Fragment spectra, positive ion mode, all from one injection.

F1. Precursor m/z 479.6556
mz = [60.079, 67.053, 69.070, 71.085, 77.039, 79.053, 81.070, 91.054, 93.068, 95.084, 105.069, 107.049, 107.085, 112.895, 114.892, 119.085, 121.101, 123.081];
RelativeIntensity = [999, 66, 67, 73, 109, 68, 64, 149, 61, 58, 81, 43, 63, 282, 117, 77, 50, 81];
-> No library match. No formula scored well. By mass alone: 123.081 C8H11O+, 121.101 C9H13+, 119.085 C9H11+, 107.085 C8H11+, 91.054 C7H7+, 81.070 C6H9+, 69.070 C5H9+. tR 10.0 min.

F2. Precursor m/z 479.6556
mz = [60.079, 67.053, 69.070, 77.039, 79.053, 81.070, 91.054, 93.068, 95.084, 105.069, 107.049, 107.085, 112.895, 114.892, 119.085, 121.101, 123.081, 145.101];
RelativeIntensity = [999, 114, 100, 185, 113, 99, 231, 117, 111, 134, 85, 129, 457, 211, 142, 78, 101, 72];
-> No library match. No formula scored well. By mass alone: 123.081 C8H11O+, 121.101 C9H13+, 119.085 C9H11+, 107.085 C8H11+, 107.049 C7H7O+, 91.054 C7H7+, 81.070 C6H9+, 69.070 C5H9+. tR 10.0 min.

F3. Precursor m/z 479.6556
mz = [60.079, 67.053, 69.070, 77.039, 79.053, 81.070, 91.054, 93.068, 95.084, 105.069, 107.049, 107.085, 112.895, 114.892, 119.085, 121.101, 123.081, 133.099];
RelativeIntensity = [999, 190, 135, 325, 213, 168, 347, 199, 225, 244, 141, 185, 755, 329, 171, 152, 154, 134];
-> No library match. No formula scored well. By mass alone: 123.081 C8H11O+, 121.101 C9H13+, 119.085 C9H11+, 107.085 C8H11+, 107.049 C7H7O+, 91.054 C7H7+, 81.070 C6H9+, 69.070 C5H9+. tR 10.0 min.

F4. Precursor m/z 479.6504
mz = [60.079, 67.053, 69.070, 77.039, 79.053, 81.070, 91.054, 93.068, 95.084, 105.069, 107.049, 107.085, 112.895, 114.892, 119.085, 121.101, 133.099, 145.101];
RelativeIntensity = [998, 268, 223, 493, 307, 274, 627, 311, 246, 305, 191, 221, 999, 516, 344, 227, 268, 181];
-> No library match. No formula scored well. By mass alone: 121.101 C9H13+, 119.085 C9H11+, 107.085 C8H11+, 107.049 C7H7O+, 91.054 C7H7+, 81.070 C6H9+, 69.070 C5H9+. tR 10.1 min.

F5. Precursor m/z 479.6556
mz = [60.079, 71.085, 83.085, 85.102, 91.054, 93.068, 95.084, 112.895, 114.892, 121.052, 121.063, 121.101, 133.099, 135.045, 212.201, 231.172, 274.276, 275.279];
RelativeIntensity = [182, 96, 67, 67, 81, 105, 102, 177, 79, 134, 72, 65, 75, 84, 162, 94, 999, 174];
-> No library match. No formula scored well. By mass alone: 121.101 C9H13+, 91.054 C7H7+. tR 10.1 min.

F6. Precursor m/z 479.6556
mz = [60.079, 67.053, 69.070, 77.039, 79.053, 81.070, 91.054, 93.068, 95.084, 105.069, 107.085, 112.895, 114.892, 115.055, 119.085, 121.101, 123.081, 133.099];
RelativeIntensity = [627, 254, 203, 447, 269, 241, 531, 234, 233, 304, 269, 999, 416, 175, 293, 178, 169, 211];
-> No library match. No formula scored well. By mass alone: 123.081 C8H11O+, 121.101 C9H13+, 119.085 C9H11+, 107.085 C8H11+, 91.054 C7H7+, 81.070 C6H9+, 69.070 C5H9+. tR 10.1 min.

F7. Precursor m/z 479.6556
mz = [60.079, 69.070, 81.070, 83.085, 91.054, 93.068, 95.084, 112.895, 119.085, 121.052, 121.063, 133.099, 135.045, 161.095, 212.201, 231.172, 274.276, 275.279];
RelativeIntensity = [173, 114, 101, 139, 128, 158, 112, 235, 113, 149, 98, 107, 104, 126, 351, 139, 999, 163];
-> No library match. No formula scored well. By mass alone: 119.085 C9H11+, 91.054 C7H7+, 81.070 C6H9+, 69.070 C5H9+. tR 10.1 min.

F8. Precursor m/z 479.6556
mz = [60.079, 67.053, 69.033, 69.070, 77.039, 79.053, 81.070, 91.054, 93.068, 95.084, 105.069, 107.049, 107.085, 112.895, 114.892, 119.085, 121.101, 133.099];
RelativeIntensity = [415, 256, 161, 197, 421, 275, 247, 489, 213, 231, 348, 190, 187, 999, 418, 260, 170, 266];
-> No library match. No formula scored well. By mass alone: 121.101 C9H13+, 119.085 C9H11+, 107.085 C8H11+, 107.049 C7H7O+, 91.054 C7H7+, 81.070 C6H9+, 69.070 C5H9+. tR 10.1 min.

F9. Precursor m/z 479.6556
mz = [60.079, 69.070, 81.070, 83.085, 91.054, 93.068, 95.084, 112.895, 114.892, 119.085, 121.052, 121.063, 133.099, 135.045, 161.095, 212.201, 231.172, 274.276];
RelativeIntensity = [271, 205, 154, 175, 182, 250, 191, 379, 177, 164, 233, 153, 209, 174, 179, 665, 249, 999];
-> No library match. No formula scored well. By mass alone: 119.085 C9H11+, 91.054 C7H7+, 81.070 C6H9+, 69.070 C5H9+. tR 10.1 min.

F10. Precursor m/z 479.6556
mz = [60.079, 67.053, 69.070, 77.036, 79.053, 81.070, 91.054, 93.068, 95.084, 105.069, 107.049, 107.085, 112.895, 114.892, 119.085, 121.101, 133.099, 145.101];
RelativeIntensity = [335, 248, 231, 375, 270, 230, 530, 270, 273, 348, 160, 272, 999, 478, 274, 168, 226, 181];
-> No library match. No formula scored well. By mass alone: 121.101 C9H13+, 119.085 C9H11+, 107.085 C8H11+, 107.049 C7H7O+, 91.054 C7H7+, 81.070 C6H9+, 69.070 C5H9+. tR 10.1 min.

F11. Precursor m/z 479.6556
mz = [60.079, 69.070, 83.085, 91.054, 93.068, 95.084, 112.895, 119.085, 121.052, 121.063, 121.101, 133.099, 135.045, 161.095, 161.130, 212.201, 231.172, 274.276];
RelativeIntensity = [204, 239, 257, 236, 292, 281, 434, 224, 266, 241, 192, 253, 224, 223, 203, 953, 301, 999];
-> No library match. No formula scored well. By mass alone: 121.101 C9H13+, 119.085 C9H11+, 91.054 C7H7+, 69.070 C5H9+. tR 10.1 min.

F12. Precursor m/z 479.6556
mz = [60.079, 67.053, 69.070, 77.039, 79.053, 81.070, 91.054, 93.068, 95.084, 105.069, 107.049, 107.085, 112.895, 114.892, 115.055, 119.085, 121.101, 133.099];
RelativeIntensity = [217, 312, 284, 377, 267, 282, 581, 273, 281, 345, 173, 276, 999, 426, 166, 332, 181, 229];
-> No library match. No formula scored well. By mass alone: 121.101 C9H13+, 119.085 C9H11+, 107.085 C8H11+, 107.049 C7H7O+, 91.054 C7H7+, 81.070 C6H9+, 69.070 C5H9+. tR 10.1 min.

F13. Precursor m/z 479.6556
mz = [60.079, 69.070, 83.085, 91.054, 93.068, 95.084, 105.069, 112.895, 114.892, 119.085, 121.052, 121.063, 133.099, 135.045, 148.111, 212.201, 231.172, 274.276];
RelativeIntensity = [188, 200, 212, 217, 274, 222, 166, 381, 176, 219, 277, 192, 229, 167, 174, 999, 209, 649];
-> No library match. No formula scored well. By mass alone: 119.085 C9H11+, 91.054 C7H7+, 69.070 C5H9+. tR 10.1 min.

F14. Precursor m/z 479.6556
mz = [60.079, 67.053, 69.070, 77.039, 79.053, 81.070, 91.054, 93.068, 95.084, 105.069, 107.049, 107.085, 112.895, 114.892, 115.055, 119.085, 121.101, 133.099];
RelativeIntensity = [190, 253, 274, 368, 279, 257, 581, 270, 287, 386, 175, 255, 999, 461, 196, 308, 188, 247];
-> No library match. No formula scored well. By mass alone: 121.101 C9H13+, 119.085 C9H11+, 107.085 C8H11+, 107.049 C7H7O+, 91.054 C7H7+, 81.070 C6H9+, 69.070 C5H9+. tR 10.1 min.

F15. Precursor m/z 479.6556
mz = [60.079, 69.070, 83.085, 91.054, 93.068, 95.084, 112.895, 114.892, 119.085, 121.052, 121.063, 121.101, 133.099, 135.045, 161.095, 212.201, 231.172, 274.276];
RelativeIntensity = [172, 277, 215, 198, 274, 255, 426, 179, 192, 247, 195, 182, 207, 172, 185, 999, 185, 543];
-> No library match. No formula scored well. By mass alone: 121.101 C9H13+, 119.085 C9H11+, 91.054 C7H7+, 69.070 C5H9+. tR 10.1 min.

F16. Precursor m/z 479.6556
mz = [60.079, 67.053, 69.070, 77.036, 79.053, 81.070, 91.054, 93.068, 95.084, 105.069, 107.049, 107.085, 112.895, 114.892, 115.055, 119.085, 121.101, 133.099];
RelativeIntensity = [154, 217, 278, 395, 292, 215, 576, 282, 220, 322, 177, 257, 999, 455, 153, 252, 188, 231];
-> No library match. No formula scored well. By mass alone: 121.101 C9H13+, 119.085 C9H11+, 107.085 C8H11+, 107.049 C7H7O+, 91.054 C7H7+, 81.070 C6H9+, 69.070 C5H9+. tR 10.1 min.

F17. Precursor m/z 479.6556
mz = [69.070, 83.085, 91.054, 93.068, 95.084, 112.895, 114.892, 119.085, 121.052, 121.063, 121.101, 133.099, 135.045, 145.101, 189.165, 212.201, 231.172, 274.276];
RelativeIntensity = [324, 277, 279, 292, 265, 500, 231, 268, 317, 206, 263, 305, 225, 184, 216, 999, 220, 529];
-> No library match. No formula scored well. By mass alone: 121.101 C9H13+, 119.085 C9H11+, 91.054 C7H7+, 69.070 C5H9+. tR 10.1 min.

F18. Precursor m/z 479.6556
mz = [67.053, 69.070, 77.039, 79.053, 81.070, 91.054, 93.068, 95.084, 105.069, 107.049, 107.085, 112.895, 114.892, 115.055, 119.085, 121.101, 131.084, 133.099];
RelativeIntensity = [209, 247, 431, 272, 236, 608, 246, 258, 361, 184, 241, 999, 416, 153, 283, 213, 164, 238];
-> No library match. No formula scored well. By mass alone: 121.101 C9H13+, 119.085 C9H11+, 107.085 C8H11+, 107.049 C7H7O+, 91.054 C7H7+, 81.070 C6H9+, 69.070 C5H9+. tR 10.1 min.

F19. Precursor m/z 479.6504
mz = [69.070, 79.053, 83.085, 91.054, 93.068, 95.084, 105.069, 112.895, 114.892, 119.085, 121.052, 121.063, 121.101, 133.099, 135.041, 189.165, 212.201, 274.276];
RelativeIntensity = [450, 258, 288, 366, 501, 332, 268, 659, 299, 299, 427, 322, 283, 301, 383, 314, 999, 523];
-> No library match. No formula scored well. By mass alone: 121.101 C9H13+, 119.085 C9H11+, 91.054 C7H7+, 69.070 C5H9+. tR 10.1 min.

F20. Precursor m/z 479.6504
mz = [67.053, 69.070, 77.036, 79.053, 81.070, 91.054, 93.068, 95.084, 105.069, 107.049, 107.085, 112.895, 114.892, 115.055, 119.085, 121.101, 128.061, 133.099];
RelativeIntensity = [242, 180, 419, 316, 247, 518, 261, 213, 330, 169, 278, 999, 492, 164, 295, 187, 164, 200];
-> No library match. No formula scored well. By mass alone: 121.101 C9H13+, 119.085 C9H11+, 107.085 C8H11+, 107.049 C7H7O+, 91.054 C7H7+, 81.070 C6H9+, 69.070 C5H9+. tR 10.1 min.

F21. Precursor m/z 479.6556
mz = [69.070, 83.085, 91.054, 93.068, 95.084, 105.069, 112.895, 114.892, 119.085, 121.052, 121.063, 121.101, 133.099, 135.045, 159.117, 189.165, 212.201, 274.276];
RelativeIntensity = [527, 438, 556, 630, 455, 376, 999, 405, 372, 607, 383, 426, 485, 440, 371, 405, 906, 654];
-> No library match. No formula scored well. By mass alone: 159.117 C12H15+, 121.101 C9H13+, 119.085 C9H11+, 91.054 C7H7+, 69.070 C5H9+. tR 10.1 min.

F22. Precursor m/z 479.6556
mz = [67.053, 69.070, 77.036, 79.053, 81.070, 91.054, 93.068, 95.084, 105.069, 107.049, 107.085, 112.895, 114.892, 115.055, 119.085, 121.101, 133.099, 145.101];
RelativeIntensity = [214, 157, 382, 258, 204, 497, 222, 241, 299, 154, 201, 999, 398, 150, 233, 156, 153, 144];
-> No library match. No formula scored well. By mass alone: 121.101 C9H13+, 119.085 C9H11+, 107.085 C8H11+, 107.049 C7H7O+, 91.054 C7H7+, 81.070 C6H9+, 69.070 C5H9+. tR 10.1 min.

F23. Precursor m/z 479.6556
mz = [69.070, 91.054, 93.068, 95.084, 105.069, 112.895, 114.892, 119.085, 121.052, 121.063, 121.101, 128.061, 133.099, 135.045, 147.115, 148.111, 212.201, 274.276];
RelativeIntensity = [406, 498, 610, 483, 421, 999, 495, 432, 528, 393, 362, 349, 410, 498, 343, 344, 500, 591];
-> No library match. No formula scored well. By mass alone: 121.101 C9H13+, 119.085 C9H11+, 91.054 C7H7+, 69.070 C5H9+. tR 10.1 min.

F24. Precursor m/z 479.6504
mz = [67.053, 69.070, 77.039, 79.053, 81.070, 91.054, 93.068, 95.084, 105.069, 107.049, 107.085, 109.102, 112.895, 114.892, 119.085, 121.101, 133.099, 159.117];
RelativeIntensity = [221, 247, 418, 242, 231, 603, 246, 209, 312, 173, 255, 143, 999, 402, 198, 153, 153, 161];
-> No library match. No formula scored well. By mass alone: 159.117 C12H15+, 121.101 C9H13+, 119.085 C9H11+, 107.085 C8H11+, 107.049 C7H7O+, 91.054 C7H7+, 81.070 C6H9+, 69.070 C5H9+. tR 10.1 min.

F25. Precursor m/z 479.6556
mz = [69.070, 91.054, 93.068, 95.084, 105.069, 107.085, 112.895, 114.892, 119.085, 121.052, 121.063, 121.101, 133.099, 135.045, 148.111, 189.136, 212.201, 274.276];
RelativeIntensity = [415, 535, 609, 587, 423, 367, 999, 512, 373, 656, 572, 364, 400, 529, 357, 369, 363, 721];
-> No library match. No formula scored well. By mass alone: 121.101 C9H13+, 119.085 C9H11+, 107.085 C8H11+, 91.054 C7H7+, 69.070 C5H9+. tR 10.1 min.

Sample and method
Species named by the depositors: Water
Material: drinking water passive sampler extract
Method: in-house method, reversed-phase LC-HRMS
Keywords: Network
